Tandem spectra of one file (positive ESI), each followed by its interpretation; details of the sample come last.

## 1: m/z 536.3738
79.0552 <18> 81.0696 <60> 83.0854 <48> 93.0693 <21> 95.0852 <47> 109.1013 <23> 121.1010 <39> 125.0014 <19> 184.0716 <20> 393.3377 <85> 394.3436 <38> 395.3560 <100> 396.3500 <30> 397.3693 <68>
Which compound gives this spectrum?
Best ion formula, uncertain: C27H55NO7P+. Class: Glycerophospholipids. tR 3.8 min.
Peaks: 397.3693 C25H49O3+ loss of C2H6NO4P | 396.3500 C24H46NO3+ loss of C3H9O4P | 395.3560 C25H47O3+ loss of C2H8NO4P | 393.3377 C25H45O3+ loss of C2H10NO4P | 121.1010 C9H13+ | 109.1013 C8H13+ | 95.0852 C7H11+ | 93.0693 C7H9+ | 83.0854 C6H11+ | 81.0696 C6H9+ | 79.0552 C6H7+

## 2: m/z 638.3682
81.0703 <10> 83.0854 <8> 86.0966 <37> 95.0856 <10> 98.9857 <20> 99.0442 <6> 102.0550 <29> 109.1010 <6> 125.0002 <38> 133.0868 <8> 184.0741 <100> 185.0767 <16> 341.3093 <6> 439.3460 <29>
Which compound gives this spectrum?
Tentatively the lipid PS 24:1;O (C30H56NO11P, [M+H]+). tR 3.5 min.
Peaks: 133.0868 C6H13O3+ | 109.1010 C8H13+ | 102.0550 C4H8NO2+ | 99.0442 C5H7O2+ | 98.9857 H4O4P+ | 95.0856 C7H11+ | 86.0966 C5H12N+ | 83.0854 C6H11+ | 81.0703 C6H9+

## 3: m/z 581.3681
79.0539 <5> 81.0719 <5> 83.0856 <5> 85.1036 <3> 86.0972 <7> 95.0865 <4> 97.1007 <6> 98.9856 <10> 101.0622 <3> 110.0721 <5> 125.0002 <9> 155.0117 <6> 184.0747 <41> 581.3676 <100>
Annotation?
Small ions: 97.1007 C7H13+, 95.0865 C7H11+, 86.0972 C5H12N+, 83.0856 C6H11+, 81.0719 C6H9+. tR 3.8 min.

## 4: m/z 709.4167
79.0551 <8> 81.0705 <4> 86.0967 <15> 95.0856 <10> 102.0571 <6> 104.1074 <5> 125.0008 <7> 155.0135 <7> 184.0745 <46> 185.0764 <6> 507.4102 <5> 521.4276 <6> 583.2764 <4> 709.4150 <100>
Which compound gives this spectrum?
Small ions: 104.1074 C5H14NO+, 86.0967 C5H12N+, 81.0705 C6H9+, 79.0551 C6H7+. tR 3.9 min.

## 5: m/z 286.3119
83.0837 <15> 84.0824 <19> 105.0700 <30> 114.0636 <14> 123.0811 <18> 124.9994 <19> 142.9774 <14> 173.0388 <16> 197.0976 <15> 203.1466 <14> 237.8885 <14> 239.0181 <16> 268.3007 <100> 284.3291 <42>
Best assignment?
Best ion formula, uncertain: C18H40NO+. A better scan would help confirm this. tR 3.6 min.

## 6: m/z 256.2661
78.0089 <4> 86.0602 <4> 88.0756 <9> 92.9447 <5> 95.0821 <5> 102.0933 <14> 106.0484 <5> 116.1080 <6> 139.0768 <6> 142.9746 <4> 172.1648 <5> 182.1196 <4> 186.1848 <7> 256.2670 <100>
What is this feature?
Best ion formula, uncertain: C16H34NO+. A better scan would help confirm this. tR 3.7 min.

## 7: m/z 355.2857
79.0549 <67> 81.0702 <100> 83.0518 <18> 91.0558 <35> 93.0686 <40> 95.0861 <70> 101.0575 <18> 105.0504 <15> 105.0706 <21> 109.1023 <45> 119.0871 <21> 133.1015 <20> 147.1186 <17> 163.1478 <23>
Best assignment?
Best ion formula, uncertain: C21H39O4+. tR 3.5 min.
Peaks: 163.1478 C12H19+ loss of C9H20O4 | 147.1186 C11H15+ | 133.1015 C10H13+ | 119.0871 C9H11+ | 109.1023 C8H13+ | 105.0706 C8H9+ | 95.0861 C7H11+ | 93.0686 C7H9+ | 91.0558 C7H7+ | 81.0702 C6H9+ | 79.0549 C6H7+

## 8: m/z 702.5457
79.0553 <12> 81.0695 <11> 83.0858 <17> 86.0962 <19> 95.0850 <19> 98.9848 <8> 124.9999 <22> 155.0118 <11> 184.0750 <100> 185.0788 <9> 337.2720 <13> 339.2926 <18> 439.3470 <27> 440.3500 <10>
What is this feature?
Best ion formula, uncertain: C39H77NO7P+. Class: Glycerophospholipids. tR 3.7 min.
Peaks: 337.2720 C21H37O3+ | 98.9848 H4O4P+ | 95.0850 C7H11+ | 86.0962 C5H12N+ | 83.0858 C6H11+ | 81.0695 C6H9+ | 79.0553 C6H7+

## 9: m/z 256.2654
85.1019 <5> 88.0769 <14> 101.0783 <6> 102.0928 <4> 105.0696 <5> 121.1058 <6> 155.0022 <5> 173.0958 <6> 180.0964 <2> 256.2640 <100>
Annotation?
Best ion formula, uncertain: C16H34NO+. Possibly formed in the source. tR 3.6 min.

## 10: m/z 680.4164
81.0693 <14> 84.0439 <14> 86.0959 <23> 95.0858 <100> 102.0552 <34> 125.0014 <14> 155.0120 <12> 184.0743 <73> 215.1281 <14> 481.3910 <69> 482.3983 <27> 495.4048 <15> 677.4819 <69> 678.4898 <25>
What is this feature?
Ranked ion formulas (unconfirmed): C40H58NO8+ 0.50; C33H63NO11P+ 0.36. Small ions: 102.0552 C4H8NO2+, 86.0959 C5H12N+. tR 3.7 min.

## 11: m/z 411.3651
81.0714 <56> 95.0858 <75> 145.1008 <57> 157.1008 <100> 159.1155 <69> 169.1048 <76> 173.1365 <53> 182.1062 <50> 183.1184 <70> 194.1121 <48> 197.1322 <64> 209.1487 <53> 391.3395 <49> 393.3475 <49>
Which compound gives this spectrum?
Best ion formula, uncertain: C29H47O+. A better scan would help confirm this. tR 3.9 min.

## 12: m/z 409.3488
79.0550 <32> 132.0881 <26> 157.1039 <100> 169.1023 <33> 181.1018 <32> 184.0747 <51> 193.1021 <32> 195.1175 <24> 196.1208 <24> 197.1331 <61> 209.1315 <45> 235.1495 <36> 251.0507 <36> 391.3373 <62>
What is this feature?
Precursor loses H2O to 391.3373. Small ions: 79.0550 C6H7+. tR 4.0 min.

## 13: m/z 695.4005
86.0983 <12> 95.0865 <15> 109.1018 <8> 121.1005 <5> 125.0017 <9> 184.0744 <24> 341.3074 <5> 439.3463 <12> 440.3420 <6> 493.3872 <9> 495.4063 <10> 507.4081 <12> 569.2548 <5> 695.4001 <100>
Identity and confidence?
Small ions: 95.0865 C7H11+, 86.0983 C5H12N+. tR 3.8 min.

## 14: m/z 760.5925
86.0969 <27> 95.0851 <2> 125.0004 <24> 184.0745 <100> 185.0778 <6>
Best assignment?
Ion C42H83NO8P+, likely [M+H]+ of C42H82NO8P; structure open. Class: Glycerophospholipids. tR 4.0 min.
Peaks: 86.0969 C5H12N+

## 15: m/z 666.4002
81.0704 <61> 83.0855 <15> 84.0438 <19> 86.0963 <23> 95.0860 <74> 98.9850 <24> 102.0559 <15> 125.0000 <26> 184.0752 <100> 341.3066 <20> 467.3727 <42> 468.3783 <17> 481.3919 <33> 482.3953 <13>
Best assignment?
Tentatively the lipid PS 26:1;O (C32H60NO11P, [M+H]+). tR 3.6 min.
Peaks: 481.3919 C29H53O5+ loss of C3H8NO6P | 467.3727 C28H51O5+ loss of C4H10NO6P | 341.3066 C21H41O3+ | 102.0559 C4H8NO2+ | 98.9850 H4O4P+ | 95.0860 C7H11+ | 86.0963 C5H12N+ | 84.0438 C4H6NO+ | 83.0855 C6H11+ | 81.0704 C6H9+

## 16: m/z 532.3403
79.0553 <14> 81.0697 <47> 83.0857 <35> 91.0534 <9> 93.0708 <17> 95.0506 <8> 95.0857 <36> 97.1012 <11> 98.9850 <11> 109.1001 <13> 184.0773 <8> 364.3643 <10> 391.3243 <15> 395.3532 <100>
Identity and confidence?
Best ion formula, uncertain: C25H52NNaO7P+. Another ion of the same compound would help confirm this. tR 3.5 min.
Peaks: 395.3532 C23H48NaO3+ loss of C2H4NO4P | 97.1012 C7H13+ | 95.0857 C7H11+ | 95.0506 C6H7O+ | 93.0708 C7H9+ | 83.0857 C6H11+ | 81.0697 C6H9+ | 79.0553 C6H7+

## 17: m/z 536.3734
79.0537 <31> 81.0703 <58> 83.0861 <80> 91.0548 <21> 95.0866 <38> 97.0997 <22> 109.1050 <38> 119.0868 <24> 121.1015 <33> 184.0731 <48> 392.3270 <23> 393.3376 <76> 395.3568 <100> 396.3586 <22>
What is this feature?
The ion is C27H55NO7P+. Class: Glycerophospholipids. A better scan would help confirm this. tR 3.7 min.
Peaks: 395.3568 C25H47O3+ loss of C2H8NO4P | 393.3376 C25H45O3+ loss of C2H10NO4P | 392.3270 C21H47NO3P+ loss of C6H8O4 | 121.1015 C9H13+ | 119.0868 C9H11+ | 97.0997 C7H13+ | 95.0866 C7H11+ | 91.0548 C7H7+ | 83.0861 C6H11+ | 81.0703 C6H9+ | 79.0537 C6H7+

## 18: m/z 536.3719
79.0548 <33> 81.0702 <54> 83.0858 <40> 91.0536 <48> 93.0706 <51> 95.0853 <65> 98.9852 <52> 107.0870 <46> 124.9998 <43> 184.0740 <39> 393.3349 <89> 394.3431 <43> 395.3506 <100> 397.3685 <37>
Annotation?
Best ion formula, uncertain: C27H55NO7P+. tR 3.8 min.
Peaks: 397.3685 C25H49O3+ loss of C2H6NO4P | 395.3506 C25H47O3+ loss of C2H8NO4P | 394.3431 C21H49NO3P+ loss of C6H6O4 | 393.3349 C25H45O3+ loss of C2H10NO4P | 107.0870 C8H11+ | 98.9852 H4O4P+ | 95.0853 C7H11+ | 93.0706 C7H9+ | 91.0536 C7H7+ | 83.0858 C6H11+ | 81.0702 C6H9+ | 79.0548 C6H7+

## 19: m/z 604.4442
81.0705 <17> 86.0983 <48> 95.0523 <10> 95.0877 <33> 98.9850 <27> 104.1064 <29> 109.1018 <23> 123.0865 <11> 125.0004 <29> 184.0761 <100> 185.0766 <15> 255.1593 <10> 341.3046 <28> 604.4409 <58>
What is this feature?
Small ions: 104.1064 C5H14NO+, 86.0983 C5H12N+, 81.0705 C6H9+. Often a marker: 104.1064 (choline); isomers are possible. tR 3.9 min.

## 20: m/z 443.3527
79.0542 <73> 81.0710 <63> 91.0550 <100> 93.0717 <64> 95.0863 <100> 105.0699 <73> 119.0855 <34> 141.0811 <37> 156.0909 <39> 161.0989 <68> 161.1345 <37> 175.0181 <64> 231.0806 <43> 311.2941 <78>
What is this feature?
Small ions: 95.0863 C7H11+, 93.0717 C7H9+, 81.0710 C6H9+. tR 3.7 min.

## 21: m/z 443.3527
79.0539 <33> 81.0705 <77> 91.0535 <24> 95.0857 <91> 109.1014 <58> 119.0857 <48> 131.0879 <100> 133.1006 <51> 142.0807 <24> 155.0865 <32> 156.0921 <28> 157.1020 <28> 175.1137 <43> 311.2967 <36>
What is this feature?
Best ion formula, uncertain: C29H47O3+. tR 3.7 min.
Peaks: 311.2967 C20H39O2+ loss of C9H8O | 175.1137 C12H15O+ | 157.1020 C12H13+ | 155.0865 C12H11+ | 133.1006 C10H13+ | 119.0857 C9H11+ | 109.1014 C8H13+ | 95.0857 C7H11+ | 91.0535 C7H7+ | 81.0705 C6H9+ | 79.0539 C6H7+

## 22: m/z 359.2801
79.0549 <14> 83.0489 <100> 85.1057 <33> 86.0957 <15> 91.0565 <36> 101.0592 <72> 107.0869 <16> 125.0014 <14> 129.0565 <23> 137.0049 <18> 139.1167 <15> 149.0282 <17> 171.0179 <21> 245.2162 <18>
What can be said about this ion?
Small ions: 107.0869 C8H11+, 86.0957 C5H12N+, 79.0549 C6H7+. tR 3.5 min.

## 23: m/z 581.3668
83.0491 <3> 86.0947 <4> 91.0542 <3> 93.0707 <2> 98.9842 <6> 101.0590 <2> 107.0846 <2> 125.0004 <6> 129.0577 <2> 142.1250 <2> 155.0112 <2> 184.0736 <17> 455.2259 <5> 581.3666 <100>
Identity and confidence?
Tentatively the lipid PC 20:1;O (C28H54NO9P, [M+H]+). What was isolated is the M+1 isotope of that ion. tR 3.8 min.

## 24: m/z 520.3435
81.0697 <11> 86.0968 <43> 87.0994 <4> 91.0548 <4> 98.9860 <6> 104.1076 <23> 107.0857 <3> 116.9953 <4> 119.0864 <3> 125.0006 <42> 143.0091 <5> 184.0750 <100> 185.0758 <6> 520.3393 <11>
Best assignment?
Ion C26H51NO7P+, likely [M+H]+ of C26H50NO7P; structure open. Class: Glycerophospholipids. tR 3.8 min.
Peaks: 520.3393 C26H51NO7P+ precursor | 143.0091 C2H8O5P+ | 104.1076 C5H14NO+ | 98.9860 H4O4P+ | 86.0968 C5H12N+ | 81.0697 C6H9+

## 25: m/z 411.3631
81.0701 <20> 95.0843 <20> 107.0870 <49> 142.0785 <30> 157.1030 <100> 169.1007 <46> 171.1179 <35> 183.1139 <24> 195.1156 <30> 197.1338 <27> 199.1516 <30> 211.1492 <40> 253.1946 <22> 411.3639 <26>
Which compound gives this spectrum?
Best ion formula, uncertain: C29H47O+. A better scan would help confirm this. tR 3.9 min.
Chance of each structure for C29H46O [M+H]+: 4,4-Dimethylcholesta-8,14,24-trienol, CC(C)=CCCC(C)C1CC=C2C3=C(CCC21C)C1(C)CCC(O)C(C)(C)C1CC3, p=0.07 | 4alpha-methyl-5alpha-ergosta-8,14,24(28)-trien-3beta-ol, C=C(CCC(C)C1CC=C2C3=C(CCC21C)C1(C)CCC(O)C(C)C1CC3)C(C)C, p=0.05 | something else, p=0.88
Peaks: 411.3639 C29H47O+ precursor | 253.1946 C19H25+ loss of C10H22O | 211.1492 C16H19+ | 197.1338 C15H17+ | 195.1156 C15H15+ | 171.1179 C13H15+ | 169.1007 C13H13+ | 157.1030 C12H13+ | 107.0870 C8H11+ | 95.0843 C7H11+ | 81.0701 C6H9+

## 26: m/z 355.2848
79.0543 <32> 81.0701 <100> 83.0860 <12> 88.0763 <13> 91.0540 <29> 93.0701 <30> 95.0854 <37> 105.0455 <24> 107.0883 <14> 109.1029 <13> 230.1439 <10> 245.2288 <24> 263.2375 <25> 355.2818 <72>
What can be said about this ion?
Ion C21H39O4+, likely [M+H]+ of C21H38O4; structure open. tR 3.6 min.
Peaks: 355.2818 C21H39O4+ precursor | 263.2375 C18H31O+ loss of C3H8O3 | 245.2288 C18H29+ loss of C3H10O4 | 109.1029 C8H13+ | 95.0854 C7H11+ | 93.0701 C7H9+ | 91.0540 C7H7+ | 83.0860 C6H11+ | 81.0701 C6H9+ | 79.0543 C6H7+

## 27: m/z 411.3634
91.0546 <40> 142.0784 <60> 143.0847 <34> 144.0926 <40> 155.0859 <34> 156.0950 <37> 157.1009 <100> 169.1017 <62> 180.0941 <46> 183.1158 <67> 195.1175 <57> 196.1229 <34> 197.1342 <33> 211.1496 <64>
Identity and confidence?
Best ion formula, uncertain: C29H47O+. A better scan would help confirm this. tR 3.9 min.
Chance of each structure for C29H46O [M+H]+: 7-dehydroporiferasterol, CCC(C=CC(C)C1CCC2C3=CC=C4CC(O)CCC4(C)C3CCC21C)C(C)C, p=0.10 | Cc1cccc2c1CCC1C2CCC2(C)C(C(C)CC(CO)C(C)C(C)C)CCC12, p=0.03 | something else, p=0.87
Peaks: 211.1496 C16H19+ | 197.1342 C15H17+ | 195.1175 C15H15+ | 183.1158 C14H15+ | 169.1017 C13H13+ | 157.1009 C12H13+ | 155.0859 C12H11+ | 143.0847 C11H11+ | 91.0546 C7H7+

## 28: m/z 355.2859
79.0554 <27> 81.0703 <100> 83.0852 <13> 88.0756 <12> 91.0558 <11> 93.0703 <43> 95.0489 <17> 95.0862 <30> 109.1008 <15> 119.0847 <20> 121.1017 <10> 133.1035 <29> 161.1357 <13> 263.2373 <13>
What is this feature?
Best ion formula, uncertain: C21H39O4+. tR 3.5 min.
Peaks: 263.2373 C18H31O+ loss of C3H8O3 | 121.1017 C9H13+ | 119.0847 C9H11+ | 109.1008 C8H13+ | 95.0862 C7H11+ | 95.0489 C6H7O+ | 93.0703 C7H9+ | 91.0558 C7H7+ | 83.0852 C6H11+ | 81.0703 C6H9+ | 79.0554 C6H7+

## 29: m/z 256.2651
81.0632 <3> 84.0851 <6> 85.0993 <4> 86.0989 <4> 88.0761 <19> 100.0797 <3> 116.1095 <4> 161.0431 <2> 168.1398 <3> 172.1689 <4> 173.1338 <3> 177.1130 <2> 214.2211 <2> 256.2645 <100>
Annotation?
Ion C16H34NO+, likely [M+H]+ of C16H33NO; structure open. tR 3.7 min.

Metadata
The study covers: Mus musculus, Trypanosoma cruzi
Acquired on: maXis
Study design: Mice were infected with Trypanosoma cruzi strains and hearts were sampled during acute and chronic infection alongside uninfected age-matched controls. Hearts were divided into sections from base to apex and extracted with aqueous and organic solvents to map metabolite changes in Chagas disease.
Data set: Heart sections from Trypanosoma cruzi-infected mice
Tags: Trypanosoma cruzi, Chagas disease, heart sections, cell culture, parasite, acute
